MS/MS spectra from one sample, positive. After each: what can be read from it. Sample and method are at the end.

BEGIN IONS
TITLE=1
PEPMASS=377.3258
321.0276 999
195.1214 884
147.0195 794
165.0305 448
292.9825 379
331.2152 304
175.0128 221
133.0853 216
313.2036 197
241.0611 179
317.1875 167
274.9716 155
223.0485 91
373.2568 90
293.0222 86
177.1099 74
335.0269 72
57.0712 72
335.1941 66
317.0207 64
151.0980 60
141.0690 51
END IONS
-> C21H45O5+; most likely C21H44O5 as [M+H]+. No structure assigned. Elutes at 2.2 min.

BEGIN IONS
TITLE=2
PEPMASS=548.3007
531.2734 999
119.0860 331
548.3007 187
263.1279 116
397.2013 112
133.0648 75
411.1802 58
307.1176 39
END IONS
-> C33H42NO6+; most likely C33H38O6 as [M+NH4]+. No structure assigned. Confidence 0.90. Elutes at 2.2 min.
Fragment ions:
548.3007: precursor
531.2734: C33H39O6+ (loss of NH3)
411.1802: C24H27O6+
397.2013: C24H29O5+
263.1279: C15H19O4+
133.0648: C9H9O+
119.0860: C9H11+

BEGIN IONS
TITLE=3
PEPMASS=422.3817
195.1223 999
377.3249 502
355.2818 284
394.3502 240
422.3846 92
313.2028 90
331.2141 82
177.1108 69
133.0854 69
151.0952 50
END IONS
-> Neutral losses: C2H4 to 394.3502, C2H7N to 377.3249. Elutes at 2.2 min.

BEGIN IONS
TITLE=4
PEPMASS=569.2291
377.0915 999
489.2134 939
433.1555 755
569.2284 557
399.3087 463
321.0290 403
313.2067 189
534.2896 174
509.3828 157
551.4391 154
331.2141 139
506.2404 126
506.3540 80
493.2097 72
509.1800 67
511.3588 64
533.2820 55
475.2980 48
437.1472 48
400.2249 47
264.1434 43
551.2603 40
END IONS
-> Tentative composition C33H38KO6+. This ion alone may not settle the call. Elutes at 2.3 min.

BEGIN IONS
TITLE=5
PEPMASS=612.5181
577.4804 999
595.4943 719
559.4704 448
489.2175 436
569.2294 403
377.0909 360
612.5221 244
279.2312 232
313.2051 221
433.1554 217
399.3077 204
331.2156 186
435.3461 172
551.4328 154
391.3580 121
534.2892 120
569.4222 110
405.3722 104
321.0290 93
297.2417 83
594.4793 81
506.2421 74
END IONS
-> C36H70NO6+; most likely C36H66O6 as [M+NH4]+. No structure assigned. Confidence 0.80. Elutes at 2.3 min.
Fragment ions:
612.5221: precursor
595.4943: C36H67O6+ (loss of NH3)
577.4804: C36H65O5+ (loss of H2O + NH3)
559.4704: C36H63O4+ (loss of 2 H2O + NH3)
405.3722: C27H49O2+
399.3077: C23H43O5+
391.3580: C26H47O2+
297.2417: C18H33O3+
279.2312: C18H31O2+

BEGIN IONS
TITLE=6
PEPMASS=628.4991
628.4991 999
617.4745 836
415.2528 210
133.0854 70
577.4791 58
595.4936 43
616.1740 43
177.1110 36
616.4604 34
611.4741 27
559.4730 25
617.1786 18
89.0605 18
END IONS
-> C32H70NO10+; most likely C32H66O10 as [M+NH4]+. No structure assigned. Elutes at 2.3 min.

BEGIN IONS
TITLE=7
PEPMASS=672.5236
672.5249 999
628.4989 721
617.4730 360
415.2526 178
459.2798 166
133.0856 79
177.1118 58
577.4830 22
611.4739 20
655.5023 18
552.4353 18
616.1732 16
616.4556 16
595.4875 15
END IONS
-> The ion is C34H74NO11+. A better scan would help confirm this. Elutes at 2.3 min.

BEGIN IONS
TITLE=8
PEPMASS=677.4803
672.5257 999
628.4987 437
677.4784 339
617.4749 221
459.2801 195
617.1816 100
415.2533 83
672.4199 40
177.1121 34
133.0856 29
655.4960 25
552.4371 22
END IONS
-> Tentative composition C34H70NaO11+. This ion alone may not settle the call. Some main peaks are unassigned, so the spectrum may be mixed. Elutes at 2.3 min.

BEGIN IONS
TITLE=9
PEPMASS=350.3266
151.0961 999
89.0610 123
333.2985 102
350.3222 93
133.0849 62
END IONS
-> [M+NH4]+ of C19H40O4; a weak lead is 2-[2-(2-tridecoxyethoxy)ethoxy]ethanol, CCCCCCCCCCCCCOCCOCCOCCO or something close to it. Likely class: Organooxygen compounds. Confidence 0.51. Elutes at 2.3 min.
Fragment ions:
350.3222: precursor
333.2985: C19H41O4+ (loss of NH3)
151.0961: C6H15O4+
Candidates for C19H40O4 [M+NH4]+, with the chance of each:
2-[2-(2-tridecoxyethoxy)ethoxy]ethanol, CCCCCCCCCCCCCOCCOCCOCCO, p=0.51
none of these, p=0.49

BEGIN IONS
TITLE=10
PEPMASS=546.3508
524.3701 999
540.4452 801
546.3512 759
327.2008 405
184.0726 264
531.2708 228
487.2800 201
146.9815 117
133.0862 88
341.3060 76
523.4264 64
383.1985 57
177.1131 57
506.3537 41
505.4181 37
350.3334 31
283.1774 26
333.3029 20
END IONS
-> C26H54NNaO7P+; most likely C26H54NO7P as [M+Na]+. No structure assigned. Some main peaks are unassigned, so the spectrum may be mixed. Elutes at 2.3 min.

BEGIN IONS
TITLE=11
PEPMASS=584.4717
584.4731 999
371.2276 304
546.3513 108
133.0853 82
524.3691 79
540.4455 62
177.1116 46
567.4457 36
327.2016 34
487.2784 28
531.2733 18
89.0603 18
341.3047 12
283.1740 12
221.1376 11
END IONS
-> [M+NH4]+ of C30H62O9; a weak lead is CCCCCCCCCCCCCCOCCOCCOCCOCCOCCOCCOCCOCCO or something close to it. Likely class: Organooxygen compounds. Confidence 0.51. Elutes at 2.3 min.
Fragment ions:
584.4731: precursor
567.4457: C30H63O9+ (loss of NH3)
371.2276: C16H35O9+
327.2016: C14H31O8+
283.1740: C12H27O7+
177.1116: C8H17O4+
133.0853: C6H13O3+
89.0603: C4H9O2+
Candidates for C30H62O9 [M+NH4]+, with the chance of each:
CCCCCCCCCCCCCCOCCOCCOCCOCCOCCOCCOCCOCCO, p=0.42
CCCCCCCCCCCCC(C)OCCOCCOCCOCCOCCOCCOCCOCCO (in silico), p=0.05
none of these, p=0.53

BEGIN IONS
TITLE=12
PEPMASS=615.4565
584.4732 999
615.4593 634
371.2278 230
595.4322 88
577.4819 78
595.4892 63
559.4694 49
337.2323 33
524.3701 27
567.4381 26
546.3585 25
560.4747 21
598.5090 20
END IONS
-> Tentative composition C36H64NaO6+. This ion alone may not settle the call. Some main peaks are unassigned, so the spectrum may be mixed. Elutes at 2.3 min.

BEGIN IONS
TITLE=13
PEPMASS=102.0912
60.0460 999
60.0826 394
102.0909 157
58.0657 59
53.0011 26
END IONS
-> Tentative composition C5H12NO+. Some main peaks are unassigned, so the spectrum may be mixed. Elutes at 2.4 min.

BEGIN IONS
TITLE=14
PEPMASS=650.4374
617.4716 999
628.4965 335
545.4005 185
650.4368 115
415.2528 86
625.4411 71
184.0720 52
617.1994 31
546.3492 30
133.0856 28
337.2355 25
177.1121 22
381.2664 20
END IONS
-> Tentative composition C33H65NO9P+. A better scan would help confirm this. Some main peaks are unassigned, so the spectrum may be mixed. Elutes at 2.5 min.

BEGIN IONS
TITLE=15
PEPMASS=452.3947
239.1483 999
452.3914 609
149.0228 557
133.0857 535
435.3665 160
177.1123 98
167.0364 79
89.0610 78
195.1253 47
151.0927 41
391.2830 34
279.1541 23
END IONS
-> [M+NH4]+ of C24H50O6; a weak lead is CCCCCCCCCCCCCCOCCOCCOCCOCCOCCO or something close to it. Likely class: Organooxygen compounds. Confidence 0.50. Elutes at 2.5 min.
Fragment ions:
452.3914: precursor
435.3665: C24H51O6+ (loss of NH3)
239.1483: C10H23O6+
Candidates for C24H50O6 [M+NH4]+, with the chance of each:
CCCCCCCCCCCCCCOCCOCCOCCOCCOCCO, p=0.43
CCCCCCCCCCCCC(C)OCCOCCOCCOCCOCCO (in silico), p=0.05
none of these, p=0.52

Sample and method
Sample origin: Homo sapiens
Material: plasma
Project: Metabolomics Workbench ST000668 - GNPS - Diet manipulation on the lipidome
